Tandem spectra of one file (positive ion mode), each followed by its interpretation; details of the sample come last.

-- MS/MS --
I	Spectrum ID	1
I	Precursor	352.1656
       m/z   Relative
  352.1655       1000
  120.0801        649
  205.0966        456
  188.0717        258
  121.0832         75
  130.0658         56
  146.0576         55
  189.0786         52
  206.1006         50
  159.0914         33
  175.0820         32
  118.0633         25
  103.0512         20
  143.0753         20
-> Tentatively H-phe-trp-oh, NC(Cc1ccccc1)C(=O)NC(Cc1c[nH]c2ccccc12)C(=O)O or a related isomer (C20H21N3O3, [M+H]+). A better scan would help confirm this. It comes off at 157 s.
Ranked candidates for C20H21N3O3 [M+H]+: H-phe-trp-oh, NC(Cc1ccccc1)C(=O)NC(Cc1c[nH]c2ccccc12)C(=O)O, p=0.40 | other, p=0.60

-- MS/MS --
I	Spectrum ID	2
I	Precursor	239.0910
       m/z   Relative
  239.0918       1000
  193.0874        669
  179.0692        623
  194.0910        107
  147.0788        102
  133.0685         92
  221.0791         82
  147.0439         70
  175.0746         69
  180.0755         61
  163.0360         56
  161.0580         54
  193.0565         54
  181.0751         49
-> Composition C12H15O5+; not identified further. A better scan would help confirm this. It comes off at 157 s.

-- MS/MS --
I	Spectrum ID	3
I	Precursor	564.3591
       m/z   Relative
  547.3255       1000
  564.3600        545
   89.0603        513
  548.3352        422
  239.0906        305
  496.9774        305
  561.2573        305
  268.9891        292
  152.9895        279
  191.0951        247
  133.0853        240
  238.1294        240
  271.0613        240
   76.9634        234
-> Fragments: 239.0906 C12H15O5+, 133.0853 C6H13O3+, 89.0603 C4H9O2+. Ion formula probably C24H54NO13+. Much of the strong signal is not assigned to this ion. It comes off at 157 s.

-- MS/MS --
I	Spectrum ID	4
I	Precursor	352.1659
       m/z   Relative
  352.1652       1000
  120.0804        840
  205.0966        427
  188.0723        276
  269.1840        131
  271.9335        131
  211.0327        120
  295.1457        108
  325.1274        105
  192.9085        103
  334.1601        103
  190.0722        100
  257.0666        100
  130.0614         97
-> Fragments: 205.0966 C11H13N2O2+, 130.0614 C4H8N3O2+, 120.0804 C8H10N+. Tentatively H-phe-trp-oh, NC(Cc1ccccc1)C(=O)NC(Cc1c[nH]c2ccccc12)C(=O)O or a related isomer (C20H21N3O3, [M+H]+). It comes off at 158 s.

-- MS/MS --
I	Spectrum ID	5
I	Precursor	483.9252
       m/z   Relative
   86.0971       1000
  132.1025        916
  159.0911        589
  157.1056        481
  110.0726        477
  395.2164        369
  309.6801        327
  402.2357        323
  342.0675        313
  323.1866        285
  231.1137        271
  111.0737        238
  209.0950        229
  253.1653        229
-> Low-mass fragments fit 159.0911 C10H11N2+. Commonly read as 159.0911 (tryptophan immonium), though other structures fit. It comes off at 159 s.

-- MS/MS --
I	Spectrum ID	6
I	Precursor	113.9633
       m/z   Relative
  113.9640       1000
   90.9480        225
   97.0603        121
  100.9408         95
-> Reads as iron adduct ion (FeC2H4NO+). A better scan would help confirm this. It comes off at 160 s.

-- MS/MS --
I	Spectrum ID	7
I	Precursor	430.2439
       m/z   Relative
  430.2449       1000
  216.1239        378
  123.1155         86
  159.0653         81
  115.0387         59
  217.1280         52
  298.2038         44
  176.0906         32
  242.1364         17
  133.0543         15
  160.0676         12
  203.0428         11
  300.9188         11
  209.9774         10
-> Composition C21H36NO8+; not identified further. A better scan would help confirm this. It comes off at 162 s.

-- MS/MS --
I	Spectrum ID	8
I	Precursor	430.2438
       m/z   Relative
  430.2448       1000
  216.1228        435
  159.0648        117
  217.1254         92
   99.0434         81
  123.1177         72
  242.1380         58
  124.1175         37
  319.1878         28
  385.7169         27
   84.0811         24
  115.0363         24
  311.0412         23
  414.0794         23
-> Ion formula probably C21H36NO8+. A better scan would help confirm this. It comes off at 163 s.

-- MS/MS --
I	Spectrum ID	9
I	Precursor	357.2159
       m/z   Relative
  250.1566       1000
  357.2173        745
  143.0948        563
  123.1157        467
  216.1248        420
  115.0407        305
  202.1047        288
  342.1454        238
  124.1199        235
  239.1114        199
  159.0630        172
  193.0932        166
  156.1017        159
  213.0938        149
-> Low-mass fragments fit 156.1017 C8H14NO2+. It comes off at 165 s.

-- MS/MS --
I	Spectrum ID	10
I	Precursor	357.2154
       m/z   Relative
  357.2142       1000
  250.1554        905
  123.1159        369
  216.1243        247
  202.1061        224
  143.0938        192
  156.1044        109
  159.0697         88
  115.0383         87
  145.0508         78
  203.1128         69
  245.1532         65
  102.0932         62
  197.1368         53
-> Low-mass fragments fit 145.0508 C7H5N4+, 115.0383 C5H7O3+. It comes off at 166 s.

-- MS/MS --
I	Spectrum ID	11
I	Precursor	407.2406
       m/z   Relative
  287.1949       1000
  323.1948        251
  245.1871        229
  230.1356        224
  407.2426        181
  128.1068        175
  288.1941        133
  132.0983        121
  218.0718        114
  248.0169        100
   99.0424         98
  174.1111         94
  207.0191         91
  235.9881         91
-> Mass differences fit C6H10O5 to 245.1871. Low-mass fragments fit 128.1068 C7H14NO+. It comes off at 167 s.

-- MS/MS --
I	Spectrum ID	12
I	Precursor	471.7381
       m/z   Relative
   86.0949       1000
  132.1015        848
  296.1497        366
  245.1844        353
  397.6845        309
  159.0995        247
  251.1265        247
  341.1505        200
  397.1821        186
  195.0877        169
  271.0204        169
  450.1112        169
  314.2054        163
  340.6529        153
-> Low-mass fragments fit 132.1015 C6H14NO2+. It comes off at 168 s.

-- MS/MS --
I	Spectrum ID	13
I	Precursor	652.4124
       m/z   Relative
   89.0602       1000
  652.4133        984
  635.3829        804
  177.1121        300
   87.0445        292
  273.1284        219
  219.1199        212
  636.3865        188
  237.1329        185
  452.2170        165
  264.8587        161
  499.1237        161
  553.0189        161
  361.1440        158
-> Main product ions: 635.3829 C28H59O15+, 177.1121 C8H17O4+, 89.0602 C4H9O2+, 87.0445 C4H7O2+. Tentatively HO-PEG14-OH, OCCOCCOCCOCCOCCOCCOCCOCCOCCOCCOCCOCCOCCOCCO (C28H58O15, [M+NH4]+). It comes off at 170 s.

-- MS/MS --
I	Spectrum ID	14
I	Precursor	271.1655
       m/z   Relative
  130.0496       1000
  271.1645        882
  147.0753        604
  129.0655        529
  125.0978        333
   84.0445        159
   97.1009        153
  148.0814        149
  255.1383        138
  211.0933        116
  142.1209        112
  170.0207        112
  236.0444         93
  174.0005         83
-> Composition C13H23N2O4+; not identified further. A better scan would help confirm this. It comes off at 172 s.

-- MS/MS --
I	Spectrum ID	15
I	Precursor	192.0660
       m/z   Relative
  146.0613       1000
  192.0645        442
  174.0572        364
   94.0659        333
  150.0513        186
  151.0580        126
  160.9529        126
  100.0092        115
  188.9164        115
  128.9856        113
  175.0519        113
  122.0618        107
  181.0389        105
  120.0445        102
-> Assigned ions: 120.0445 C7H6NO+, 94.0659 C6H8N+. Ion formula probably C10H10NO3+. It comes off at 173 s.

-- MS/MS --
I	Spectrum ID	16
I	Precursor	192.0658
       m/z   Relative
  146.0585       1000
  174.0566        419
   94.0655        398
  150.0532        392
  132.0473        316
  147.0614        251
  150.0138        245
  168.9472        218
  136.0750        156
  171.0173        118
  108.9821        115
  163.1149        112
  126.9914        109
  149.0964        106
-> Peaks explained: 136.0750 C8H10NO+, 94.0655 C6H8N+. Ion formula probably C10H10NO3+. It comes off at 175 s.

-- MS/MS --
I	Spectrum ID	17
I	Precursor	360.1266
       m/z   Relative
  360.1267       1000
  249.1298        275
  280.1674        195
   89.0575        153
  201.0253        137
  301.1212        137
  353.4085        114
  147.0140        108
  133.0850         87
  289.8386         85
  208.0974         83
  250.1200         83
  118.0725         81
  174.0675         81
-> Ion formula probably C19H22NO4S+. A better scan would help confirm this. It comes off at 176 s.

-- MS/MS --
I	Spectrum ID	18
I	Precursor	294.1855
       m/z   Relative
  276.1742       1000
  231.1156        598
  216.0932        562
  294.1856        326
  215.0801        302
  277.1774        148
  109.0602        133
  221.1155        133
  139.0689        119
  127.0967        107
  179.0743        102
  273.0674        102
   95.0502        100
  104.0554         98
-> Main product ions: 276.1742 C20H22N+, 231.1156 C18H15+. C20H24NO+; most likely C20H23NO as [M+H]+. No structure assigned. Class: Dibenzocycloheptenes. It comes off at 177 s.
Ranked candidates for C20H23NO [M+H]+: E-10-Hydroxyamitriptyline, CN(C)CCC=C1c2ccccc2CC(O)c2ccccc21, p=0.46 | CN(C)CCCC1(O)c2ccccc2C=Cc2ccccc21, p=0.06 | other, p=0.48

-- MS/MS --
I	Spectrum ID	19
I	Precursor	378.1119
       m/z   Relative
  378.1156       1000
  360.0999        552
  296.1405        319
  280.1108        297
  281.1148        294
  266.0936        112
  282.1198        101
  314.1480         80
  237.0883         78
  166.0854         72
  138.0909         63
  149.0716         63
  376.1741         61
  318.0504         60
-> Mass differences fit H2O to 360.0999. Low-mass fragments fit 138.0909 C8H12NO+. It comes off at 179 s.

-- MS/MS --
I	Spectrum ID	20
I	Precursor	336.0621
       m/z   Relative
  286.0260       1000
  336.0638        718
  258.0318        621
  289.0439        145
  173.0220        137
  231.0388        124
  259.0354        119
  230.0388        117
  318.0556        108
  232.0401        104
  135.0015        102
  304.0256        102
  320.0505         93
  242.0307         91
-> C16H15ClNO5+; most likely C16H14ClNO5 as [M+H]+. No structure assigned. A better scan would help confirm this. It comes off at 181 s.
Ranked candidates for C16H14ClNO5 [M+H]+: COC(=O)c1c(C)nc(CO)c(C(=O)O)c1-c1ccccc1Cl, p=0.42 | COC(=O)c1c(CO)nc(C)c(C(=O)O)c1-c1ccccc1Cl (in silico), p=0.05 | other, p=0.53

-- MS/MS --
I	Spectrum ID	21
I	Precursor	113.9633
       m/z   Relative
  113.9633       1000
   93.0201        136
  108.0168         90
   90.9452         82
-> Likely inorganic or metal-containing ion. A better scan would help confirm this. It comes off at 182 s.

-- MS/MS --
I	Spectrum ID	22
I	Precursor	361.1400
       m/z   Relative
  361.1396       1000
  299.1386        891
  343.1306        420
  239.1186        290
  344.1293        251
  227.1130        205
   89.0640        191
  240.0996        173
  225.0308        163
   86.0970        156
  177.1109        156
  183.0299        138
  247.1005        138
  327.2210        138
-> Ion formula probably C18H21N2O6+. A better scan would help confirm this. It comes off at 182 s.

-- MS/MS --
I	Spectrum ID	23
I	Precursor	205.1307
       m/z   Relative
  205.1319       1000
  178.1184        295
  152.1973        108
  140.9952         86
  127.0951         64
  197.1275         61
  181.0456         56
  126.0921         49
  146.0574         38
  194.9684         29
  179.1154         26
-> Composition C10H18N2NaO+; not identified further. A better scan would help confirm this. It comes off at 184 s.

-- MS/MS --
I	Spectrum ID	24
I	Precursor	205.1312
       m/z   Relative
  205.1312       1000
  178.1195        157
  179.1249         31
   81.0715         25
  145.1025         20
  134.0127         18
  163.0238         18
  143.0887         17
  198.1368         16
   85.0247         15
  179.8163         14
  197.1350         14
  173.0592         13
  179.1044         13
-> Composition C10H18N2NaO+; not identified further. A better scan would help confirm this. It comes off at 185 s.

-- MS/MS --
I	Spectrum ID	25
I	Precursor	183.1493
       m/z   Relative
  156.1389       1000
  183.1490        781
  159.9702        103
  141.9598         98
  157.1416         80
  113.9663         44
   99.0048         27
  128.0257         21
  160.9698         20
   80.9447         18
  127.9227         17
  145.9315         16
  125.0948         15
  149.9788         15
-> C10H19N2O+; most likely C10H18N2O as [M+H]+. No structure assigned. A better scan would help confirm this. It comes off at 185 s.

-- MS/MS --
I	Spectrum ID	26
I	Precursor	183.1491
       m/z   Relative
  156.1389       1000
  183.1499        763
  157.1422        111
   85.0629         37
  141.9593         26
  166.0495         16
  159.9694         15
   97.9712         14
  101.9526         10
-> C10H19N2O+; most likely C10H18N2O as [M+H]+. No structure assigned. A better scan would help confirm this. It comes off at 186 s.

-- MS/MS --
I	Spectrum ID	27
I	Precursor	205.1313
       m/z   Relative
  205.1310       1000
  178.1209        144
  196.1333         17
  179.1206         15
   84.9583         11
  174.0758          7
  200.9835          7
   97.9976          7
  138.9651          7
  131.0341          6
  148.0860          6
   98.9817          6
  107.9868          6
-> Composition C10H18N2NaO+; not identified further. A better scan would help confirm this. It comes off at 187 s.

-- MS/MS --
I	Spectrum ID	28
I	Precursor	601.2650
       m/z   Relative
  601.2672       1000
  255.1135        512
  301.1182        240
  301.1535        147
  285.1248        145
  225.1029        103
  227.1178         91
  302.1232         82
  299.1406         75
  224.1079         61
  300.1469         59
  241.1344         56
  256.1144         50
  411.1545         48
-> Assigned ions: 301.1535 C17H21N2O3+, 301.1182 C16H17N2O4+, 225.1029 C14H13N2O+. C33H37N4O7+; most likely C33H36N4O7 as [M+H]+. No structure assigned. Class: Tetrapyrroles and derivatives. It comes off at 193 s.

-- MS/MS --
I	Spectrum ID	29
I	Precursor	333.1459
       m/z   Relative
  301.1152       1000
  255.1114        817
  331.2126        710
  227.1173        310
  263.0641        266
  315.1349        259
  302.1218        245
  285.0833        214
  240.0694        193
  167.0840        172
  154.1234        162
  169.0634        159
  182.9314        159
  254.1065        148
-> Ion formula probably C17H21N2O5+. A better scan would help confirm this. Much of the strong signal is not assigned to this ion. It comes off at 194 s.

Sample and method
Source: Homo sapiens
Mass spectrometer: maXis 4G
Preparation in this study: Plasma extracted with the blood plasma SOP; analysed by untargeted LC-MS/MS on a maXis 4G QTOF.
Clinical group: liver cirrhosis
Material: blood plasma
Dataset: Nobel twin study blood plasma
